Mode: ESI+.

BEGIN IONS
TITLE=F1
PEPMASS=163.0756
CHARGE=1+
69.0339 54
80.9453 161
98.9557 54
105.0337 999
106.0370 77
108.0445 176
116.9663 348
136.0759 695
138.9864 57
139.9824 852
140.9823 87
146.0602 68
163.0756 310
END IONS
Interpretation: The ion is C10H11O2+. Possibly formed in the source. Much of the strong signal is not assigned to this ion. RT 46 s.

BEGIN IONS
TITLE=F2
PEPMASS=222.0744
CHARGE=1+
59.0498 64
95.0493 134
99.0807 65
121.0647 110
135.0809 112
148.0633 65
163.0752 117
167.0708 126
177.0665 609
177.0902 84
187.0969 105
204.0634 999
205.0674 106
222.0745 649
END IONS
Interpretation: Likely formula C9H13NO4 ([M+Na]+, ion C9H13NNaO4+). A better scan would help confirm this. RT 47 s.
Fragment ions: 59.0498 C3H7O+; 95.0493 C6H7O+; 99.0807 C6H11O+; 121.0647 C8H9O+; 135.0809 C9H11O+; 167.0708 C9H11O3+; 204.0634 C9H11NNaO3+; 222.0745 C9H13NNaO4+ precursor

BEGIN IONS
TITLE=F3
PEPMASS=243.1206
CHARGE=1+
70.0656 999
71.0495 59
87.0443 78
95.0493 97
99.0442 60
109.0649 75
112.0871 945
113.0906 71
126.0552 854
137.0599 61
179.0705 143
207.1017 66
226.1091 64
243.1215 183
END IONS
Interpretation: Small ions: 87.0443 C4H7O2+, 70.0656 C4H8N+. No confident formula. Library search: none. RT 47 s.

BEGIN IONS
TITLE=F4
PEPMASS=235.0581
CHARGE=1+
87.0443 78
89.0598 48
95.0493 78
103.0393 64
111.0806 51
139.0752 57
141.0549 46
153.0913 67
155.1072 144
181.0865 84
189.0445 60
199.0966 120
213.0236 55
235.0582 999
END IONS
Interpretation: Small ions: 103.0393 C4H7O3+, 89.0598 C4H9O2+, 87.0443 C4H7O2+. No confident formula. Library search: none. RT 48 s.

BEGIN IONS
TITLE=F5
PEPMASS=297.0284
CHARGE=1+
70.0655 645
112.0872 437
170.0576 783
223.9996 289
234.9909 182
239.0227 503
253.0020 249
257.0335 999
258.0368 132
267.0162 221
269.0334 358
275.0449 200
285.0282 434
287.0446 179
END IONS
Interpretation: Mass differences fit CO to 269.0334. Small ions: 70.0655 C4H8N+. No confident formula. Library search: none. RT 49 s.

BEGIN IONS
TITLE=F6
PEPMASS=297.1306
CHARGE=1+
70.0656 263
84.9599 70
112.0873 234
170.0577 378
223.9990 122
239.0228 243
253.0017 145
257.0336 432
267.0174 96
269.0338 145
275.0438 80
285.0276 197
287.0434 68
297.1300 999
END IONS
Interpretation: Small ions: 70.0656 C4H8N+. No confident formula. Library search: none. RT 51 s.

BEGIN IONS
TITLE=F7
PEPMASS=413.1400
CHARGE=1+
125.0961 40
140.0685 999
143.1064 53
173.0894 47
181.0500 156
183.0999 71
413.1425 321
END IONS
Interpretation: The ion is C17H26NaO10+. A better scan would help confirm this. Much of the strong signal is not assigned to this ion. RT 52 s.

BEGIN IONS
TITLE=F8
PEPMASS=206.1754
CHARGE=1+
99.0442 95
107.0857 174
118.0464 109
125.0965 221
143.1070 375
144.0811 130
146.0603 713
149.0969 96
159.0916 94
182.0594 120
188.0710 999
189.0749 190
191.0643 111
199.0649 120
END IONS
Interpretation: Ion formula probably C10H24NO3+. A better scan would help confirm this. Much of the strong signal is not assigned to this ion. RT 52 s.

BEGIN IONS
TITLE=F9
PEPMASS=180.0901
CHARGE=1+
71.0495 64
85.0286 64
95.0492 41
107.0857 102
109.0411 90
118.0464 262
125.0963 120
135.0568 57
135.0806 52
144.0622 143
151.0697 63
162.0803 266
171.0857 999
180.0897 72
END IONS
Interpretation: Mass differences fit H2O to 162.0803. Small ions: 107.0857 C8H11+. No confident formula. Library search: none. RT 52 s.

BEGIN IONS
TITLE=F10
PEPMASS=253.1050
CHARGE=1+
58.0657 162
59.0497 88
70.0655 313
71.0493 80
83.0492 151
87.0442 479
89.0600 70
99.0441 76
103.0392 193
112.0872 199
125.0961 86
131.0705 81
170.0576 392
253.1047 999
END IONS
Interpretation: Mass differences fit C2H8NO4P to 112.0872. Small ions: 103.0392 C4H7O3+, 89.0600 C4H9O2+, 87.0442 C4H7O2+, 70.0655 C4H8N+, 59.0497 C3H7O+, 58.0657 C3H8N+. No confident formula. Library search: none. RT 52 s.

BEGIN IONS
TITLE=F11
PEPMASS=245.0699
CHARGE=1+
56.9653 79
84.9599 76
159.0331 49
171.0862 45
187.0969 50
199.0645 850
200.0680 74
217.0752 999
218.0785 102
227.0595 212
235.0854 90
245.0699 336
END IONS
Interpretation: Likely metal adduct ion. RT 53 s.

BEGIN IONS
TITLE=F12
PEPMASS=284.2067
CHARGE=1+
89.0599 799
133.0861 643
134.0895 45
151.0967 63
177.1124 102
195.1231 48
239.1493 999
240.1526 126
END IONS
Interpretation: Tentatively 3,6,9,12,15-Pentaoxaheptadecan-1-ol, CCOCCOCCOCCOCCOCCO (C12H26O6, [M+NH4]+). RT 53 s.
Fragment ions: 89.0599 C4H9O2+; 133.0861 C6H13O3+; 151.0967 C6H15O4+; 195.1231 C8H19O5+; 239.1493 C10H23O6+
Candidates for C12H26O6 [M+NH4]+, with the chance of each: 3,6,9,12,15-Pentaoxaheptadecan-1-ol, CCOCCOCCOCCOCCOCCO, p=55%; not listed, p=45%

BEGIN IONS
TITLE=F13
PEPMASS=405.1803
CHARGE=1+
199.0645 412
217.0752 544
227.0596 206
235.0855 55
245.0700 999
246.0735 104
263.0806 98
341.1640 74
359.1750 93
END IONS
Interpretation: Formula candidates: C16H29N4O6S+, score 0.19. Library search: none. RT 54 s.

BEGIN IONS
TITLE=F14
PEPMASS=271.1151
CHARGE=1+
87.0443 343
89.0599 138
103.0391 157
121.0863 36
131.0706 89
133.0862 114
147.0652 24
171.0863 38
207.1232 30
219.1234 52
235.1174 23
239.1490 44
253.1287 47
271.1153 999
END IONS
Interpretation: Likely magnesium adduct ion: MgC13H20O3Na+. RT 54 s.

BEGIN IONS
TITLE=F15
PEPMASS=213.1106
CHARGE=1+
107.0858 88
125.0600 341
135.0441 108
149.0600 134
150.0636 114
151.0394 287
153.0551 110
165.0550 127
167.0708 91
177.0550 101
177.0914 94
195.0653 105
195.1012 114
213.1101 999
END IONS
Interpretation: Mass differences fit H2O to 195.1012. Small ions: 107.0858 C8H11+. No confident formula. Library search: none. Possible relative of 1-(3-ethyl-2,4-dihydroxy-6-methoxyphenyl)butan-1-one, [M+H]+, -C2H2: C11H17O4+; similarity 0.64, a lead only. RT 55 s.

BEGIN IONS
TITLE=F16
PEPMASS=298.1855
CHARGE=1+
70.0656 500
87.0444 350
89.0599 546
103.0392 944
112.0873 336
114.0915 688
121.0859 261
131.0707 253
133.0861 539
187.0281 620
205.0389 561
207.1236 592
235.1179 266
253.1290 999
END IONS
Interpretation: Ion formula probably C12H28NO7+. RT 56 s.
Fragment ions: 87.0444 C4H7O2+; 89.0599 C4H9O2+; 103.0392 C4H7O3+; 121.0859 C5H13O3+; 131.0707 C6H11O3+; 133.0861 C6H13O3+; 207.1236 C9H19O5+; 235.1179 C10H19O6+; 253.1290 C10H21O7+

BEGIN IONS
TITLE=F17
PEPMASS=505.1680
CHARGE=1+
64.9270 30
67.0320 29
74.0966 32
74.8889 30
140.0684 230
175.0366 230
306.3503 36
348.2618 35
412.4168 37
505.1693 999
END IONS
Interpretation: The ion is C23H30NaO11+. A better scan would help confirm this. RT 56 s.

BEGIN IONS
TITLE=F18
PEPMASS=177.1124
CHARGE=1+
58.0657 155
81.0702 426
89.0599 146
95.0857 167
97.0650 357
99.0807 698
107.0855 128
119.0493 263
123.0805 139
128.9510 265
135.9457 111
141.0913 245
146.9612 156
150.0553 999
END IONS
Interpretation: Likely formula C8H16O4 ([M+H]+, ion C8H17O4+). RT 57 s.
Fragment ions: 81.0702 C6H9+; 89.0599 C4H9O2+; 95.0857 C7H11+; 97.0650 C6H9O+; 99.0807 C6H11O+; 123.0805 C8H11O+; 141.0913 C8H13O2+

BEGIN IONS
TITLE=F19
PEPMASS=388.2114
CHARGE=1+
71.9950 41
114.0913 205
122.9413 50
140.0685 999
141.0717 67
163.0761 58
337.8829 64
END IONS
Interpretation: Ion formula probably C22H30NO5+. A better scan would help confirm this. Much of the strong signal is not assigned to this ion. RT 57 s.

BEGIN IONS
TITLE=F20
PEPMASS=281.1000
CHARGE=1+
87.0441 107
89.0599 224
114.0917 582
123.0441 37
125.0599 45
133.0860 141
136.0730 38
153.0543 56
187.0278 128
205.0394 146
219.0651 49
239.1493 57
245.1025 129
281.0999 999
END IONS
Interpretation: Ion formula probably C12H18NaO6+. A better scan would help confirm this. RT 57 s.

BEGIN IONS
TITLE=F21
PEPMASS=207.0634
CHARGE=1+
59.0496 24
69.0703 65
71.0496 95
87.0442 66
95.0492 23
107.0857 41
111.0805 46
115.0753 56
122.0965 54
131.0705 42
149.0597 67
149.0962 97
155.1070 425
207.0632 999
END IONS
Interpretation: Ion formula probably C9H12NaO4+. RT 58 s.

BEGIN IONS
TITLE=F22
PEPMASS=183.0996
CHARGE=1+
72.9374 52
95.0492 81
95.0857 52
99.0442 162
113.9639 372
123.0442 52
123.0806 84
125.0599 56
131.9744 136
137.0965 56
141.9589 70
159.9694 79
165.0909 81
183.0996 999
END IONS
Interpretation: Ion formula probably C6H11N6O+. A better scan would help confirm this. RT 58 s.

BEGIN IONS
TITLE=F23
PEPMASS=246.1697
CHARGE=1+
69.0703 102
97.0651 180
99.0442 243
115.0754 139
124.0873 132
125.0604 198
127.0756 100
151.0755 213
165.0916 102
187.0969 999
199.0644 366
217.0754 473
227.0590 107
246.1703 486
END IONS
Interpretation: Likely formula C12H24NO4 ([M]+, ion C12H24NO4+). RT 58 s.
Fragment ions: 69.0703 C5H9+; 97.0651 C6H9O+; 99.0442 C5H7O2+; 115.0754 C6H11O2+; 125.0604 C7H9O2+; 127.0756 C7H11O2+; 151.0755 C9H11O2+; 165.0916 C10H13O2+; 187.0969 C9H15O4+; 246.1703 C12H24NO4+ precursor
Candidates for C12H24NO4 [M]+, with the chance of each: 2-(6-carboxyhexanoyloxy)ethyl-trimethylazanium, C[N+](C)(C)CCOC(=O)CCCCCC(=O)O (in silico), p=12%; not listed, p=88%

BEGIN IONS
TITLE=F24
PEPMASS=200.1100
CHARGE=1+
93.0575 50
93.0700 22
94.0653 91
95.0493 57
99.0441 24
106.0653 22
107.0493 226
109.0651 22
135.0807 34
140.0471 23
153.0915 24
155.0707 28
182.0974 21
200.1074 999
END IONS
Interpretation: Small ions: 94.0653 C6H8N+, 93.0700 C7H9+. Formula candidates: C10H18NOS+, score 0.44. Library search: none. RT 59 s.

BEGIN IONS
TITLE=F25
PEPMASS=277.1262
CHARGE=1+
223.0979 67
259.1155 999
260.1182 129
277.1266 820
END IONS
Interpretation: Likely formula C10H22O7 ([M+Na]+, ion C10H22NaO7+). A better scan would help confirm this. RT 60 s.
Fragment ions: 259.1155 C10H20NaO6+; 277.1266 C10H22NaO7+ precursor

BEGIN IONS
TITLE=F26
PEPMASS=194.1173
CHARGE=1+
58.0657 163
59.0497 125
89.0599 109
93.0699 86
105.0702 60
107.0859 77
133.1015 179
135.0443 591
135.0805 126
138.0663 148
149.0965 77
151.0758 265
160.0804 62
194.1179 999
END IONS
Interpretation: Likely formula C11H15NO2 ([M+H]+, ion C11H16NO2+). RT 60 s.
Fragment ions: 58.0657 C3H8N+; 59.0497 C3H7O+; 93.0699 C7H9+; 105.0702 C8H9+; 107.0859 C8H11+; 133.1015 C10H13+; 135.0443 C8H7O2+; 135.0805 C9H11O+; 149.0965 C10H13O+; 151.0758 C9H11O2+; 194.1179 C11H16NO2+ precursor

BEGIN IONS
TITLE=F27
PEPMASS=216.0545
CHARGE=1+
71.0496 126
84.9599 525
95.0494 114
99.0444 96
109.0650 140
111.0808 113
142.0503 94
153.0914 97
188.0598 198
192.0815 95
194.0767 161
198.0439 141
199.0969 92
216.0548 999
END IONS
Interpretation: Mass differences fit H2O to 198.0439, CO to 188.0598. No confident formula. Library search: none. RT 60 s.

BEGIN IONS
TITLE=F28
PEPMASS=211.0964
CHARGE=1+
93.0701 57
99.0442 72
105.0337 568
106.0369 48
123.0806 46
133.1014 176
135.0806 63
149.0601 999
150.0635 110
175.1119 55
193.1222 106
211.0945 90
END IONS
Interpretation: Tentatively 2-(2-Hydroxyethoxy)ethyl benzoate, O=C(OCCOCCO)c1ccccc1 or a related isomer (C11H14O4, [M+H]+). RT 61 s.
Fragment ions: 93.0701 C7H9+; 99.0442 C5H7O2+; 105.0337 C7H5O+; 123.0806 C8H11O+; 133.1014 C10H13+; 135.0806 C9H11O+; 149.0601 C9H9O2+; 211.0945 C11H15O4+ precursor
Candidates for C11H14O4 [M+H]+, with the chance of each: 2-(2-Hydroxyethoxy)ethyl benzoate, O=C(OCCOCCO)c1ccccc1, p=42%; not listed, p=58%

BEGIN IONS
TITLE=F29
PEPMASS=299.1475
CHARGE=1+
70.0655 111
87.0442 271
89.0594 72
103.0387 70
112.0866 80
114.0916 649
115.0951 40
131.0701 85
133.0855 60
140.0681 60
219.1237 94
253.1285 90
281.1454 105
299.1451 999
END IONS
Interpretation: Small ions: 112.0866 C5H10N3+, 103.0387 C4H7O3+, 89.0594 C4H9O2+, 87.0442 C4H7O2+, 70.0655 C4H8N+. No confident formula. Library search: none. RT 61 s.

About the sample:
Organism: Homo sapiens
Mass spectrometer: Q Exactive
Study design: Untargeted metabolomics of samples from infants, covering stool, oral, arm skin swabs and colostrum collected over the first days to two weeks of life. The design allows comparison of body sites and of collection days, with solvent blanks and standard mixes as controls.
Sample metadata: material: arm skin swab; time: day 3; method: C18 reverse phase, positive ESI, Q Exactive; extract: ethanol-water (9:1)
